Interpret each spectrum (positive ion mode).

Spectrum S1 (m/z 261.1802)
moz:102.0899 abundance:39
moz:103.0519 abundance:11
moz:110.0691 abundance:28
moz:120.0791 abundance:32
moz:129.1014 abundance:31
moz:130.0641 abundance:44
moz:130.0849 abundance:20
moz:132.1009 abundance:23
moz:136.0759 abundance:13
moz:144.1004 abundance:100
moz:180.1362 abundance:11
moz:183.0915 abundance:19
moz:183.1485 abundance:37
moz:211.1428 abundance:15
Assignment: Ion C12H25N2O4+, likely [M+H]+ of C12H24N2O4; structure open. Likely class: Carboxylic acids and derivatives. Retention 3.5 min.
Fragment ions: 211.1428: C11H19N2O2+ loss of CH6O2; 183.1485: C10H19N2O+ loss of C2H6O3; 180.1362: C11H18NO+ loss of CH7NO3; 144.1004: C7H14NO2+; 136.0759: C8H10NO+; 132.1009: C6H14NO2+; 130.0849: C6H12NO2+; 130.0641: C9H8N+; 129.1014: C6H13N2O+; 120.0791: C8H10N+; 103.0519: C8H7+; 102.0899: C5H12NO+

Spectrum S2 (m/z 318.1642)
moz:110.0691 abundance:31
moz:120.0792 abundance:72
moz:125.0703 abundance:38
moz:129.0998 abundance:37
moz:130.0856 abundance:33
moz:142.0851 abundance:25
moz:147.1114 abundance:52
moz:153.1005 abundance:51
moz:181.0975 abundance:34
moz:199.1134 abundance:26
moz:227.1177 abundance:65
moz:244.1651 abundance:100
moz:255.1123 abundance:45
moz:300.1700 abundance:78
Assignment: Best ion formula, uncertain: C13H24N3O6+. Retention 3.3 min.
Fragment ions: 244.1651: C11H22N3O3+ loss of C2H2O3; 181.0975: C9H13N2O2+; 153.1005: C8H13N2O+; 147.1114: C6H15N2O2+; 142.0851: C7H12NO2+; 130.0856: C6H12NO2+; 129.0998: C6H13N2O+; 125.0703: C6H9N2O+; 120.0792: C8H10N+; 110.0691: C5H8N3+

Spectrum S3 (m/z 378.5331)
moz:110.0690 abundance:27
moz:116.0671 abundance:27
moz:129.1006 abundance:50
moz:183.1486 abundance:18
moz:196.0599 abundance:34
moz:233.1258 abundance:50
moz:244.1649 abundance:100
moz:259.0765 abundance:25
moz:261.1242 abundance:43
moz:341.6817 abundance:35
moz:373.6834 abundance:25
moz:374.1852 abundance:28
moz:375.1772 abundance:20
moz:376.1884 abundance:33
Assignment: Formula: undetermined. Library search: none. Retention 3.4 min.

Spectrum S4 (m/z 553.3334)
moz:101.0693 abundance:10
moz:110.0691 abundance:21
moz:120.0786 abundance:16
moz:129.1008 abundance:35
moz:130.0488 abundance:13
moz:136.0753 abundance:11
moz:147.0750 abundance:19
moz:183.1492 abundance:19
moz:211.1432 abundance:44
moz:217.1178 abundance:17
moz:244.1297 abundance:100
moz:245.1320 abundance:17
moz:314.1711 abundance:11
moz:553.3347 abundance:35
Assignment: Ion C26H45N6O7+, likely [M+H]+ of C26H44N6O7; structure open. This scan alone may not settle the call. Retention 4.1 min.
Fragment ions: 553.3347: C26H45N6O7+ (precursor); 244.1297: C15H18NO2+; 211.1432: C11H19N2O2+; 183.1492: C10H19N2O+; 147.0750: C5H11N2O3+; 136.0753: C8H10NO+; 130.0488: C5H8NO3+; 129.1008: C6H13N2O+; 120.0786: C8H10N+; 110.0691: C5H8N3+; 101.0693: C4H9N2O+
Structure candidates for C26H44N6O7 [M+H]+, most likely first: 43% CC(C)CC(N)C(=O)N1CCCC1C(=O)NC(C(=O)N1CCCC1C(=O)NC(CCC(N)=O)C(=O)O)C(C)C; 5% CCC(C)C(N)C(=O)N1CCCC1C(=O)NC(C(=O)N1CCCC1C(=O)NC(CCC(N)=O)C(=O)O)C(C)C (in silico); 52% not listed

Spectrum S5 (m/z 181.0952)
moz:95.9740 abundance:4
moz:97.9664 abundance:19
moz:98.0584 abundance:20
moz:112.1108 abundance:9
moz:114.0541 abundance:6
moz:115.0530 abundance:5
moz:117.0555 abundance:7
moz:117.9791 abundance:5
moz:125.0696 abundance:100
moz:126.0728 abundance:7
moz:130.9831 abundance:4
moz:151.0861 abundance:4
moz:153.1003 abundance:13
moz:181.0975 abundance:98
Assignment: Best ion formula, uncertain: C9H13N2O2+. This scan alone may not settle the call. Retention 3.3 min.
Fragment ions: 181.0975: C9H13N2O2+ (precursor); 153.1003: C8H13N2O+ loss of CO; 151.0861: C8H11N2O+ loss of CH2O; 125.0696: C6H9N2O+ loss of C3H4O; 114.0541: C5H8NO2+ loss of C4H5N; 98.0584: C5H8NO+ loss of C4H5NO

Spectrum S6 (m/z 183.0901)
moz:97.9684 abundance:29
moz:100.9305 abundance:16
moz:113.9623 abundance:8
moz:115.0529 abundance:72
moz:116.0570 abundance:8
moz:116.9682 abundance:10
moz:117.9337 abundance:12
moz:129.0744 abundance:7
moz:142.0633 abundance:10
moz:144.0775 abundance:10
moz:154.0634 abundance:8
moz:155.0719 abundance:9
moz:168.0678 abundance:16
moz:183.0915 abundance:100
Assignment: [M+H]+ of C12H10N2; best candidate, uncertain: Harman, Cc1nccc2c1[nH]c1ccccc12. Retention 4.3 min.
Fragment ions: 183.0915: C12H11N2+ (precursor); 154.0634: C11H8N+ loss of CH3N; 144.0775: C10H10N+ loss of C2HN; 142.0633: C10H8N+ loss of C2H3N; 115.0529: C9H7+ loss of C3H4N2
Structure candidates for C12H10N2 [M+H]+, most likely first: 56% Harman, Cc1nccc2c1[nH]c1ccccc12; 5% Marinoquinoline A, Cc1nc2ccccc2c2cc[nH]c12; 39% not listed

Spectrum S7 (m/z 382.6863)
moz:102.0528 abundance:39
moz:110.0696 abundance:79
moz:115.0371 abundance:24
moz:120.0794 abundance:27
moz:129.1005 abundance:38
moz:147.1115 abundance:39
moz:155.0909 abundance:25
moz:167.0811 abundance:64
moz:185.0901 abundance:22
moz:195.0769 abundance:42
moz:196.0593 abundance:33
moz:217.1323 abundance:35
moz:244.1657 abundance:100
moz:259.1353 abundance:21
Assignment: Fragments with one fitting formula: 102.0528 C4H8NO2+. Formula: undetermined. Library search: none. Retention 3.5 min.

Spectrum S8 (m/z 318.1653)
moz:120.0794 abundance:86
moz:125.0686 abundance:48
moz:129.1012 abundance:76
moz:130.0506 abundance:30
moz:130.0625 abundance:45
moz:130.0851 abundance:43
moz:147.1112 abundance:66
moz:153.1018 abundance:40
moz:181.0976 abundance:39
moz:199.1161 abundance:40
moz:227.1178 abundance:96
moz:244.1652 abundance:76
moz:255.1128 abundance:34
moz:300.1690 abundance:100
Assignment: Best ion formula, uncertain: C13H24N3O6+. Retention 3.3 min.
Fragment ions: 244.1652: C11H22N3O3+ loss of C2H2O3; 153.1018: C8H13N2O+; 147.1112: C6H15N2O2+; 130.0851: C6H12NO2+; 130.0625: C9H8N+; 129.1012: C6H13N2O+; 125.0686: C6H9N2O+; 120.0794: C8H10N+

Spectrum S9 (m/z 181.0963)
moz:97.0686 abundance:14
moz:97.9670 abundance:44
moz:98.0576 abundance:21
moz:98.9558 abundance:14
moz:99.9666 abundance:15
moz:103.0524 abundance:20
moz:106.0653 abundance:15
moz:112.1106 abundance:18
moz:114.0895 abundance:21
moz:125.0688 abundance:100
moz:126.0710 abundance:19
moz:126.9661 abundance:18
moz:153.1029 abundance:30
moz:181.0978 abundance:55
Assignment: Mass differences fit C2H5NO2 to 106.0653. Formula: undetermined. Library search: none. Retention 3.2 min.

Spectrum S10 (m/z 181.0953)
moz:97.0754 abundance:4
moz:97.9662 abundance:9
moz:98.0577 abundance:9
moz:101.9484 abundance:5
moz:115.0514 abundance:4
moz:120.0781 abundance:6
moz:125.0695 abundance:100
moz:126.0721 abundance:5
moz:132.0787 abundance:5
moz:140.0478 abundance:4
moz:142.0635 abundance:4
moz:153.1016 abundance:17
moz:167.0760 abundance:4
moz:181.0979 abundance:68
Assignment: Formula candidates: C9H13N2O2+, score 0.82. If right, neutral C9H12N2O2, [M+H]+. Under C9H13N2O2+: peaks explained: 153.1016 C8H13N2O+, 125.0695 C6H9N2O+, 120.0781 C8H10N+, 98.0577 C5H8NO+. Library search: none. Retention 3.3 min.

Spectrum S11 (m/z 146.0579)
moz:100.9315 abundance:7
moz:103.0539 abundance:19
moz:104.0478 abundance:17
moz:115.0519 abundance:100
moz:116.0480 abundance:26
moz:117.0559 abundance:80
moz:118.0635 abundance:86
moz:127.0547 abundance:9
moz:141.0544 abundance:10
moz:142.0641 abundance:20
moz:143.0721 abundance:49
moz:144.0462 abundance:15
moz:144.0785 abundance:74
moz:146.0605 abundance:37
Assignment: The ion is C9H8NO+. This scan alone may not settle the call. Retention 1.6 min.

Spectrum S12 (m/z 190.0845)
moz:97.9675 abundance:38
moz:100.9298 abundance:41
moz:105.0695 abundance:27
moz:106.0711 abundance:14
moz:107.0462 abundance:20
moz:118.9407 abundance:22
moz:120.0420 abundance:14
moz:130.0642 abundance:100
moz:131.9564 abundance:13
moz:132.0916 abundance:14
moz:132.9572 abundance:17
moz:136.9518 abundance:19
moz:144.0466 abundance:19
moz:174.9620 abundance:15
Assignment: Ion C11H12NO2+, likely [M+H]+ of C11H11NO2; structure open. Some main peaks are unassigned, so the spectrum may be mixed. Retention 6.6 min.

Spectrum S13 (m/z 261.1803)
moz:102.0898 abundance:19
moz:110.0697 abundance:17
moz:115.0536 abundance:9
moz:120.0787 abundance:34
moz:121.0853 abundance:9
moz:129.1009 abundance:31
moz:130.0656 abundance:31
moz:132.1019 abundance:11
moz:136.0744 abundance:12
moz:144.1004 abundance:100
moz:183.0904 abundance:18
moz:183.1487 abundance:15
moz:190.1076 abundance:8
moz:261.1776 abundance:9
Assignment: Ion C12H25N2O4+, likely [M+H]+ of C12H24N2O4; structure open. Likely class: Carboxylic acids and derivatives. This scan alone may not settle the call. Retention 3.4 min.
Fragment ions: 261.1776: C12H25N2O4+ (precursor); 183.1487: C10H19N2O+ loss of C2H6O3; 144.1004: C7H14NO2+; 136.0744: C8H10NO+; 132.1019: C6H14NO2+; 130.0656: C9H8N+; 129.1009: C6H13N2O+; 121.0853: C5H13O3+; 120.0787: C8H10N+; 115.0536: C9H7+; 102.0898: C5H12NO+

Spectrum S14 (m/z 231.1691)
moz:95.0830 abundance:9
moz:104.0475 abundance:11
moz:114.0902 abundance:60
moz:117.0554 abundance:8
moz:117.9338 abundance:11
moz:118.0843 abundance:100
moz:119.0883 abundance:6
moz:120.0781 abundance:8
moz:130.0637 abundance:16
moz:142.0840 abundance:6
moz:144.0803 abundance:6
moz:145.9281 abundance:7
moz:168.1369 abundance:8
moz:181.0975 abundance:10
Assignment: [M+H]+ of C11H22N2O3; best candidate, uncertain: 2-(6-aminohexanoylamino)-3-methylbutanoic acid, CC(C)C(NC(=O)CCCCCN)C(=O)O. Retention 2.3 min.
Fragment ions: 168.1369: C10H18NO+ loss of CH5NO2; 142.0840: C7H12NO2+ loss of C4H11NO; 120.0781: C8H10N+; 118.0843: C5H12NO2+; 114.0902: C6H12NO+; 104.0475: C7H6N+; 95.0830: C7H11+
Structure candidates for C11H22N2O3 [M+H]+, most likely first: 54% 2-(6-aminohexanoylamino)-3-methylbutanoic acid, CC(C)C(NC(=O)CCCCCN)C(=O)O; 6% 2-(6-aminohexanoylamino)pentanoic acid, CCCC(NC(=O)CCCCCN)C(=O)O; 4% 2-(5-aminohexanoylamino)-3-methylbutanoic acid, CC(N)CCCC(=O)NC(C(=O)O)C(C)C; 36% not listed

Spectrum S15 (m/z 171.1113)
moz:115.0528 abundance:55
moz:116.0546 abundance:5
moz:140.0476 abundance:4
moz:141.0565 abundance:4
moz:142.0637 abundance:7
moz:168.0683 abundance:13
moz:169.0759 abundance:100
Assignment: Best ion formula, uncertain: C8H15N2O2+. Some main peaks are unassigned, so the spectrum may be mixed. Retention 3.8 min.

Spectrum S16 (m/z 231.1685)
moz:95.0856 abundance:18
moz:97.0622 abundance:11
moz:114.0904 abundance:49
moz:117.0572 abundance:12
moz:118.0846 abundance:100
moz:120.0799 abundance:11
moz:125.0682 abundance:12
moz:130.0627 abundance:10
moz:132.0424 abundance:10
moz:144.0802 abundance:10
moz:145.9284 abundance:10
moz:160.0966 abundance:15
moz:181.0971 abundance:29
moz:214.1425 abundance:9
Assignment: Ion C11H23N2O3+, likely [M+H]+ of C11H22N2O3; structure open. Likely class: Carboxylic acids and derivatives. Retention 2.3 min.
Fragment ions: 214.1425: C11H20NO3+ loss of NH3; 160.0966: C7H14NO3+ loss of C4H9N; 125.0682: C6H9N2O+; 120.0799: C8H10N+; 118.0846: C5H12NO2+; 114.0904: C6H12NO+; 97.0622: C6H9O+; 95.0856: C7H11+
Structure candidates for C11H22N2O3 [M+H]+, most likely first: 46% 2-(6-aminohexanoylamino)-3-methylbutanoic acid, CC(C)C(NC(=O)CCCCCN)C(=O)O; 4% 2-(6-aminohexanoylamino)pentanoic acid, CCCC(NC(=O)CCCCCN)C(=O)O; 4% 2-(5-aminohexanoylamino)-3-methylbutanoic acid, CC(N)CCCC(=O)NC(C(=O)O)C(C)C; 46% not listed

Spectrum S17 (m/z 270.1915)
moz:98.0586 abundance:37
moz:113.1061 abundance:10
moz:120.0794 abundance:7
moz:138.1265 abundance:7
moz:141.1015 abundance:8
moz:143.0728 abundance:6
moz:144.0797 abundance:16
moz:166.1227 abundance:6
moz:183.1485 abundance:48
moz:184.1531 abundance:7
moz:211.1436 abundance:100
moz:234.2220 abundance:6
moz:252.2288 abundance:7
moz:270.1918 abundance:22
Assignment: Tentatively cyclo(L-Leu-Arg), CC(C)CC1NC(=O)C(CCCNC(=N)N)NC1=O or a related isomer (C12H23N5O2, [M+H]+). Likely class: Carboxylic acids and derivatives. Retention 1.7 min.
Fragment ions: 270.1918: C12H24N5O2+ (precursor); 211.1436: C11H19N2O2+ loss of CH5N3; 183.1485: C10H19N2O+ loss of C2H5N3O; 166.1227: C10H16NO+; 144.0797: C10H10N+; 141.1015: C7H13N2O+; 138.1265: C9H16N+; 120.0794: C8H10N+; 113.1061: C6H13N2+; 98.0586: C5H8NO+
Structure candidates for C12H23N5O2 [M+H]+, most likely first: 59% cyclo(L-Leu-Arg), CC(C)CC1NC(=O)C(CCCNC(=N)N)NC1=O; 5% CCC(C)C1NC(=O)C(CCCNC(=N)N)NC1=O (in silico); 36% not listed

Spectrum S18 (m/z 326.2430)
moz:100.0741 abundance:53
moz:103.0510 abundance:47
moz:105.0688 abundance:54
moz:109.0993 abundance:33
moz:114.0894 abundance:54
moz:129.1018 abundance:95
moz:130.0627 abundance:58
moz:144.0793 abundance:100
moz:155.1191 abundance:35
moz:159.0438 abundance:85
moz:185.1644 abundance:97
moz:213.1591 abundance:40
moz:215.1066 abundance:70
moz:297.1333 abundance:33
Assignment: Formula candidates: C17H32N3O3+, score 0.26. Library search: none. Retention 7.3 min.

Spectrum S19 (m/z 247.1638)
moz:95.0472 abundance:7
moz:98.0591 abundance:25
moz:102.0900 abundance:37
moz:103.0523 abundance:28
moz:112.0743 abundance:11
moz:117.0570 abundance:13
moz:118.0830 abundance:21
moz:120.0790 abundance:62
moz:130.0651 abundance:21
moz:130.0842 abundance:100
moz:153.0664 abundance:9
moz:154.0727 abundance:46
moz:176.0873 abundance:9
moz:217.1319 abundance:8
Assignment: Formula candidates: C11H23N2O4+, score 0.28. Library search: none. Retention 1.8 min.

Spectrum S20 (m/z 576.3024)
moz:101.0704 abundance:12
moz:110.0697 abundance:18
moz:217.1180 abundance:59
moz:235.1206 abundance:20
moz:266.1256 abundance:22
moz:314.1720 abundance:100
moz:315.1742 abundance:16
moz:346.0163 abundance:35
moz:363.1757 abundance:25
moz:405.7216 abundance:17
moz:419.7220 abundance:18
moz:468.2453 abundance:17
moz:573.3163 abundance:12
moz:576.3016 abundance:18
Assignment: Ion C28H42N5O8+, likely [M+H]+ of C28H41N5O8; structure open. Retention 3.5 min.
Fragment ions: 576.3016: C28H42N5O8+ (precursor); 314.1720: C19H24NO3+; 266.1256: C16H16N3O+; 235.1206: C16H15N2+; 110.0697: C5H8N3+; 101.0704: C4H9N2O+
Structure candidates for C28H41N5O8 [M+H]+, most likely first: 6% CC(C)C(N)C(=O)NC(Cc1ccc(O)cc1)C(=O)N1CCCC1C(=O)N1CCCC1C(=O)NC(C(=O)O)C(C)O (in silico); 5% CC(C)C(NC(=O)C(N)Cc1ccc(O)cc1)C(=O)N1CCCC1C(=O)N1CCCC1C(=O)NC(C(=O)O)C(C)O (in silico); 89% not listed

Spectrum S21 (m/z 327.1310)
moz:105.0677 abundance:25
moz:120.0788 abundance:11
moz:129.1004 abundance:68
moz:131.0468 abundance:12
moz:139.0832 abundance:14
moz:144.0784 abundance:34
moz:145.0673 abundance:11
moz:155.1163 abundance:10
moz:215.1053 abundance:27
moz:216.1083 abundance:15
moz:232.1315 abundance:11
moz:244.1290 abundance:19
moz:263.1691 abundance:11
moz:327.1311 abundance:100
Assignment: Formula: undetermined. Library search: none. Retention 7.2 min.

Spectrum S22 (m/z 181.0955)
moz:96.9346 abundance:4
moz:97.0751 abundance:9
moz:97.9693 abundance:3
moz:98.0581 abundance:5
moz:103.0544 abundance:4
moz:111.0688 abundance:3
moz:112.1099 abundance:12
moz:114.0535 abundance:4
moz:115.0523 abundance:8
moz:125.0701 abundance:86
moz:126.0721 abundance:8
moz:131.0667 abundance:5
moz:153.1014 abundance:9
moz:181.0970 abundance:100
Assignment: Best ion formula, uncertain: C9H13N2O2+. This scan alone may not settle the call. Retention 3.3 min.
Fragment ions: 181.0970: C9H13N2O2+ (precursor); 153.1014: C8H13N2O+ loss of CO; 125.0701: C6H9N2O+ loss of C3H4O; 114.0535: C5H8NO2+ loss of C4H5N; 103.0544: C8H7+ loss of CH6N2O2; 98.0581: C5H8NO+ loss of C4H5NO; 97.0751: C5H9N2+ loss of C4H4O2

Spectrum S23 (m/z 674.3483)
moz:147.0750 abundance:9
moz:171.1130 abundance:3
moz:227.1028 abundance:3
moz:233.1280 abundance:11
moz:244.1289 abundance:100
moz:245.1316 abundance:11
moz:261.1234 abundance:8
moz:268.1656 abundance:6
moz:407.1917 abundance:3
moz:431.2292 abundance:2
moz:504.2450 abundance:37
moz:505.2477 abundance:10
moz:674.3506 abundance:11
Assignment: Tentatively CC(N)C(=O)NC(C(=O)N1CCCC1C(=O)NC(Cc1ccc(O)cc1)C(=O)N1CCCC1C(=O)NC(CCC(N)=O)C(=O)O)C(C)C or a related isomer (C32H47N7O9, [M+H]+). Retention 3.9 min.
Fragment ions: 674.3506: C32H48N7O9+ (precursor); 147.0750: C5H11N2O3+
Structure candidates for C32H47N7O9 [M+H]+, most likely first: 51% CC(N)C(=O)NC(C(=O)N1CCCC1C(=O)NC(Cc1ccc(O)cc1)C(=O)N1CCCC1C(=O)NC(CCC(N)=O)C(=O)O)C(C)C; 49% not listed

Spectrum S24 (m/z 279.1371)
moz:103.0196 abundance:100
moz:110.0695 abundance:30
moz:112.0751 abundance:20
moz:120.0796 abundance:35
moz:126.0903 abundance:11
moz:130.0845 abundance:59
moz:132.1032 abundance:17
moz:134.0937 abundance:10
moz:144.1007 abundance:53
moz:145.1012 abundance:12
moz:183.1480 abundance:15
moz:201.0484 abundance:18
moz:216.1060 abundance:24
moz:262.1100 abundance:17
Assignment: Best ion formula, uncertain: C11H23N2O4S+. Retention 3.5 min.
Fragment ions: 262.1100: C11H20NO4S+ loss of NH3; 183.1480: C10H19N2O+ loss of CH4O3S; 144.1007: C7H14NO2+; 134.0937: C9H12N+; 130.0845: C6H12NO2+; 126.0903: C7H12NO+; 120.0796: C8H10N+; 112.0751: C6H10NO+; 103.0196: C4H7OS+

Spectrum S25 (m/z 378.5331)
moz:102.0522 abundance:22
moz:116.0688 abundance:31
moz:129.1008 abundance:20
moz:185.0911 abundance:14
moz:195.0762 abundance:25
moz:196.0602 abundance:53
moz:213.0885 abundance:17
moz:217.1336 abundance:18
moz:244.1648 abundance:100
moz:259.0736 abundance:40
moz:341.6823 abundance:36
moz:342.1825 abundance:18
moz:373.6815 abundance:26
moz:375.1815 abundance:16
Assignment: Fragments with one fitting formula: 116.0688 C5H10NO2+, 102.0522 C4H8NO2+. Formula: undetermined. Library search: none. Retention 3.5 min.

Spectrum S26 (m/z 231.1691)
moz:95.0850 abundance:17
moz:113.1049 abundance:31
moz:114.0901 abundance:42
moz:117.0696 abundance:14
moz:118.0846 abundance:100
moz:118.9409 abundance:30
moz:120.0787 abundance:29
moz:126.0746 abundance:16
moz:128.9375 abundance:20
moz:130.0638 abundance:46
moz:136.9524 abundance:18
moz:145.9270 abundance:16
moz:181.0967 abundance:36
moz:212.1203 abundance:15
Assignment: Fragments with one fitting formula: 118.0846 C5H12NO2+, 113.1049 C6H13N2+. Formula candidates: C11H23N2O3+, score 0.17. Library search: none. Retention 1.7 min.

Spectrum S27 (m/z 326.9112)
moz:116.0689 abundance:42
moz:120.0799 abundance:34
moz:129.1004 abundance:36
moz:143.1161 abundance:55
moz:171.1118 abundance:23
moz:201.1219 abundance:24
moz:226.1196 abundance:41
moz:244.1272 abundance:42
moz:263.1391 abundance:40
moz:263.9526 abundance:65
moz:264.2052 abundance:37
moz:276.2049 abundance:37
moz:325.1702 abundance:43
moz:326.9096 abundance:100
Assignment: Fragments with one fitting formula: 116.0689 C5H10NO2+. Formula: undetermined. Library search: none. Retention 5.3 min.

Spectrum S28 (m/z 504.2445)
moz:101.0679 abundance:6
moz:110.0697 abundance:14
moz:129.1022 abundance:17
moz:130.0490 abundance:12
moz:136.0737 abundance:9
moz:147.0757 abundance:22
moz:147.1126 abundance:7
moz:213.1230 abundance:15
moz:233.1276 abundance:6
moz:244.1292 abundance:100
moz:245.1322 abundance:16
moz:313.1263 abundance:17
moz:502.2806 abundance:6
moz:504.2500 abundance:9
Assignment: Ion C24H34N5O7+, likely [M+H]+ of C24H33N5O7; structure open. Likely class: Polypeptides. This scan alone may not settle the call. Retention 3.8 min.
Fragment ions: 147.1126: C6H15N2O2+; 147.0757: C5H11N2O3+; 136.0737: C8H10NO+; 130.0490: C5H8NO3+; 129.1022: C6H13N2O+; 110.0697: C5H8N3+
Structure candidates for C24H33N5O7 [M+H]+, most likely first: 19% NC(=O)CCC(NC(=O)C1CCCN1C(=O)C(Cc1ccc(O)cc1)NC(=O)C1CCCN1)C(=O)O (in silico); 81% not listed

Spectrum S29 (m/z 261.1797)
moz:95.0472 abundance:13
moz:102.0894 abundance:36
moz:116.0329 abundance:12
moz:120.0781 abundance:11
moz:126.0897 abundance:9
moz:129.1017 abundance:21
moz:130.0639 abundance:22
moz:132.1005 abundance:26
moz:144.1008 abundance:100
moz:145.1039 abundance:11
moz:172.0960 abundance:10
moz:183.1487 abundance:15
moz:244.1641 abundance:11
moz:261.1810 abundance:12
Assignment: Ion C12H25N2O4+, likely [M+H]+ of C12H24N2O4; structure open. Retention 3.6 min.
Fragment ions: 261.1810: C12H25N2O4+ (precursor); 183.1487: C10H19N2O+ loss of C2H6O3; 172.0960: C8H14NO3+ loss of C4H11NO; 144.1008: C7H14NO2+; 132.1005: C6H14NO2+; 130.0639: C9H8N+; 129.1017: C6H13N2O+; 126.0897: C7H12NO+; 120.0781: C8H10N+; 116.0329: C4H6NO3+; 102.0894: C5H12NO+; 95.0472: C6H7O+

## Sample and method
Sample origin: Xenorhabdus
MS platform: impact
Preparation in this study: Bacterial culture extracts analysed by UPLC-HRMS on a Bruker impact QTOF instrument.
Study: Xenorhabdus Photorhabdus GoetheUni
